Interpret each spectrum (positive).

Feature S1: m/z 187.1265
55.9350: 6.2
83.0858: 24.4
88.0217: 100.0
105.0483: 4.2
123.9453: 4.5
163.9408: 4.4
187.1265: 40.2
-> [M+H]+ of C9H18N2S; a weak lead is 3-cyclohexyl-1,1-dimethylthiourea, CN(C)C(=S)NC1CCCCC1 or something close to it. Elutes at 10.3 min. Energy setting: 30.
Peak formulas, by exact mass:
  83.0858 = C6H11+
  88.0217 = C3H6NS+ loss of C6H13N
  105.0483 = C3H9N2S+ loss of C6H10
  187.1265 = precursor
Ranked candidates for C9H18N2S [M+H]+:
  3-cyclohexyl-1,1-dimethylthiourea, CN(C)C(=S)NC1CCCCC1 (47%)
  something else (53%)

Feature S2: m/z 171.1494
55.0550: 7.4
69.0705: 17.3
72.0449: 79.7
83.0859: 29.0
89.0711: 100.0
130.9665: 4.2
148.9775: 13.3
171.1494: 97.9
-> Ion C9H19N2O+, likely [M+H]+ of C9H18N2O; structure open. Elutes at 10.4 min. Energy setting: 30.
Peak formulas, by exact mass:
  55.0550 = C4H7+
  69.0705 = C5H9+
  72.0449 = C3H6NO+ loss of C6H13N
  83.0859 = C6H11+ loss of C3H8N2O
  89.0711 = C3H9N2O+ loss of C6H10
  171.1494 = precursor
Ranked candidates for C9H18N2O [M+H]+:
  3-Cyclohexyl-1,1-dimethylurea, CN(C)C(=O)NC1CCCCC1 (27%)
  something else (73%)

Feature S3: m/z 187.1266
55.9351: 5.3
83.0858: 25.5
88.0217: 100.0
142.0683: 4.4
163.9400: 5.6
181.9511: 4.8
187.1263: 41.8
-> [M+H]+ of C9H18N2S; a weak lead is 3-cyclohexyl-1,1-dimethylthiourea, CN(C)C(=S)NC1CCCCC1 or something close to it. Elutes at 10.9 min. Energy setting: 30.
Peak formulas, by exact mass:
  83.0858 = C6H11+
  88.0217 = C3H6NS+ loss of C6H13N
  142.0683 = C7H12NS+ loss of C2H7N
  187.1263 = precursor
Ranked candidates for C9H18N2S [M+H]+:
  3-cyclohexyl-1,1-dimethylthiourea, CN(C)C(=S)NC1CCCCC1 (47%)
  something else (53%)

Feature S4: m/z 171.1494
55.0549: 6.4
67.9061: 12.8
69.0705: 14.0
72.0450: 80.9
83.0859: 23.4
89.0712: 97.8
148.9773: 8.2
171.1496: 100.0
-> Ion C9H19N2O+, likely [M+H]+ of C9H18N2O; structure open. Elutes at 11.2 min. Energy setting: 30.
Peak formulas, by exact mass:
  55.0549 = C4H7+
  69.0705 = C5H9+
  72.0450 = C3H6NO+ loss of C6H13N
  83.0859 = C6H11+ loss of C3H8N2O
  89.0712 = C3H9N2O+ loss of C6H10
  171.1496 = precursor
Ranked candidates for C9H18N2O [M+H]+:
  3-Cyclohexyl-1,1-dimethylurea, CN(C)C(=O)NC1CCCCC1 (28%)
  something else (72%)

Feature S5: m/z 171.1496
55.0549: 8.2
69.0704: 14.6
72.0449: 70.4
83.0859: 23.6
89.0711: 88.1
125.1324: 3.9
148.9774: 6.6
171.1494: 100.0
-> Ion C9H19N2O+, likely [M+H]+ of C9H18N2O; structure open. Elutes at 11.4 min. Energy setting: 30.
Peak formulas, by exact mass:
  55.0549 = C4H7+
  69.0704 = C5H9+
  72.0449 = C3H6NO+ loss of C6H13N
  83.0859 = C6H11+ loss of C3H8N2O
  89.0711 = C3H9N2O+ loss of C6H10
  171.1494 = precursor
Ranked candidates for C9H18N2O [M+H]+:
  3-Cyclohexyl-1,1-dimethylurea, CN(C)C(=O)NC1CCCCC1 (28%)
  something else (72%)

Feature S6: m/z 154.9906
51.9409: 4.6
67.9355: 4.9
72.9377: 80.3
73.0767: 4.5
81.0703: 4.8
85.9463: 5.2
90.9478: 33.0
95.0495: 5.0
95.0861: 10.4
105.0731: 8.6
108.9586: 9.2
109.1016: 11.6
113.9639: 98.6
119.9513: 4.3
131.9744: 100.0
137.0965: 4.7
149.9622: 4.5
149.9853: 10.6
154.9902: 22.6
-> Likely inorganic or metal-containing ion. Elutes at 11.6 min. Energy setting: 30.

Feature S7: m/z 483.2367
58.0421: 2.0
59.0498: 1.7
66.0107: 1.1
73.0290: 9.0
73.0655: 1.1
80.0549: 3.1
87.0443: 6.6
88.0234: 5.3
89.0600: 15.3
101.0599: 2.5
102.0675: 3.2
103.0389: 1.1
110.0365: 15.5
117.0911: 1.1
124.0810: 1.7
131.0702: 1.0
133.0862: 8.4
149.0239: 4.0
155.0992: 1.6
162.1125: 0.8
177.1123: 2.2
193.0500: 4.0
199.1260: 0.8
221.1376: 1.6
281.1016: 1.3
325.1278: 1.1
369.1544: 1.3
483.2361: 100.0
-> Ion C26H36NaO7+, likely [M+Na]+ of C26H36O7; structure open. Another ion of the same compound would help confirm this. Elutes at 11.7 min. Energy setting: 30.
Peak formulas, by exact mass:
  59.0498 = C3H7O+
  73.0290 = C3H5O2+
  73.0655 = C4H9O+
  87.0443 = C4H7O2+
  101.0599 = C5H9O2+
  103.0389 = C4H7O3+
  110.0365 = C6H6O2+•
  117.0911 = C6H13O2+
  131.0702 = C6H11O3+
  149.0239 = C8H5O3+
  193.0500 = C10H9O4+
  281.1016 = C14H17O6+
  325.1278 = C16H21O7+
  483.2361 = precursor

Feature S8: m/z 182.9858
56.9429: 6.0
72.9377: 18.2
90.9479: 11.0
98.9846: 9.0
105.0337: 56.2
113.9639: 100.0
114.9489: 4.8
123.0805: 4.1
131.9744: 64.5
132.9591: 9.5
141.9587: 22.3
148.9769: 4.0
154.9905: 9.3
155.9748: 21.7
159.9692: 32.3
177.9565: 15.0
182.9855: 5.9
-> Likely inorganic or metal-containing ion. Elutes at 11.7 min. Energy setting: 30.

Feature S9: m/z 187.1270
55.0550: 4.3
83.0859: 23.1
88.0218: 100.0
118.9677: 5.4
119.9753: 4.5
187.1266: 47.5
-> Likely 3-cyclohexyl-1,1-dimethylthiourea, CN(C)C(=S)NC1CCCCC1 (C9H18N2S, [M+H]+). Elutes at 11.7 min. Energy setting: 30.
Peak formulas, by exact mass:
  55.0550 = C4H7+
  83.0859 = C6H11+ (*C1CCCCC1)
  88.0218 = C3H6NS+ loss of C6H13N
  187.1266 = precursor
Ranked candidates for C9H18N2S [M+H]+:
  3-cyclohexyl-1,1-dimethylthiourea, CN(C)C(=S)NC1CCCCC1 (73%)
  something else (27%)

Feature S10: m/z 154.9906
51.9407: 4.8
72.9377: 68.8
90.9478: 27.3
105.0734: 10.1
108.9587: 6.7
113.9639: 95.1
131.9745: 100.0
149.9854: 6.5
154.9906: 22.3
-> Likely inorganic or metal-containing ion. Elutes at 11.8 min. Energy setting: 30.

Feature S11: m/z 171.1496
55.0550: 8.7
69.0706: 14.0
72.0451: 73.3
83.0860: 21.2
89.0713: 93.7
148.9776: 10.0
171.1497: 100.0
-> Ion C9H19N2O+, likely [M+H]+ of C9H18N2O; structure open. Elutes at 11.9 min. Energy setting: 30.
Peak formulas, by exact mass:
  55.0550 = C4H7+
  69.0706 = C5H9+
  72.0451 = C3H6NO+ loss of C6H13N
  83.0860 = C6H11+ loss of C3H8N2O
  89.0713 = C3H9N2O+ loss of C6H10
  171.1497 = precursor
Ranked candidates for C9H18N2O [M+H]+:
  3-Cyclohexyl-1,1-dimethylurea, CN(C)C(=O)NC1CCCCC1 (28%)
  something else (72%)

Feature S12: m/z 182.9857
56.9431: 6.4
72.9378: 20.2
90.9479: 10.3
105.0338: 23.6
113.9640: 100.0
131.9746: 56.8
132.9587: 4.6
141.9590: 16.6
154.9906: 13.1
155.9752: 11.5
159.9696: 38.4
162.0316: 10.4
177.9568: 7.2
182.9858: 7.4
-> Likely inorganic or metal-containing ion. Elutes at 12.0 min. Energy setting: 30.

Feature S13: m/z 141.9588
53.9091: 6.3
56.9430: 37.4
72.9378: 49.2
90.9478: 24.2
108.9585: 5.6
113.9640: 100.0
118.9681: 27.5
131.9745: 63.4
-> Likely inorganic or metal-containing ion. Elutes at 12.0 min. Energy setting: 30.

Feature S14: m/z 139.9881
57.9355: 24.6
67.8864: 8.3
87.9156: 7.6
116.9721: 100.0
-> Likely inorganic or metal-containing ion. A better scan would help confirm this. Elutes at 12.0 min. Energy setting: 30.

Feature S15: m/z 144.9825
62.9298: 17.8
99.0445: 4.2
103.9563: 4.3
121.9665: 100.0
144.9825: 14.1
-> Likely inorganic or metal-containing ion. Elutes at 12.1 min. Energy setting: 30.

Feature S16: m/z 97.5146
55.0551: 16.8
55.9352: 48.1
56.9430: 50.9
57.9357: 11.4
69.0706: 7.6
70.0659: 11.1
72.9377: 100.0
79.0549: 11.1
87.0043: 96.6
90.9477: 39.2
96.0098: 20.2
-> No confident formula. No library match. The spectrum may be mixed. Elutes at 12.1 min. Energy setting: 30.

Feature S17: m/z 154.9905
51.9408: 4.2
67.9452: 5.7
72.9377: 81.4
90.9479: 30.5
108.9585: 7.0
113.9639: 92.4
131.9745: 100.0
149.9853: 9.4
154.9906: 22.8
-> Likely inorganic or metal-containing ion. Elutes at 12.1 min. Energy setting: 30.

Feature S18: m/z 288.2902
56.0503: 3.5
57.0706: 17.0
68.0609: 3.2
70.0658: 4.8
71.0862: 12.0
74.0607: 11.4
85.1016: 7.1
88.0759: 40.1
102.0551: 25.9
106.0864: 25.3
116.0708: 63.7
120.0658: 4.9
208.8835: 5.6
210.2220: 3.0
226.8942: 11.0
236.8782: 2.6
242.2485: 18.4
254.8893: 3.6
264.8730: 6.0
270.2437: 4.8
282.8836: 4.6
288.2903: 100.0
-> Ion formula C17H38NO2+; adduct and structure open. The spectrum may be mixed. Elutes at 12.1 min. Energy setting: 30.
Peak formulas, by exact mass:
  57.0706 = C4H9+
  71.0862 = C5H11+
  85.1016 = C6H13+
  210.2220 = C14H28N+ loss of C3H10O2
  242.2485 = C15H32NO+ loss of C2H6O
  288.2903 = precursor

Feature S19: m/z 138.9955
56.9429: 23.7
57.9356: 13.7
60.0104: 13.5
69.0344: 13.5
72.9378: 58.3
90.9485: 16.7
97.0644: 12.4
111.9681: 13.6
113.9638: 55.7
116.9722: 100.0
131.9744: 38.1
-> Likely inorganic or metal-containing ion. A better scan would help confirm this. Elutes at 12.2 min. Energy setting: 30.

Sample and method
Instrument: Thermo Scientific Q Exactive Plus
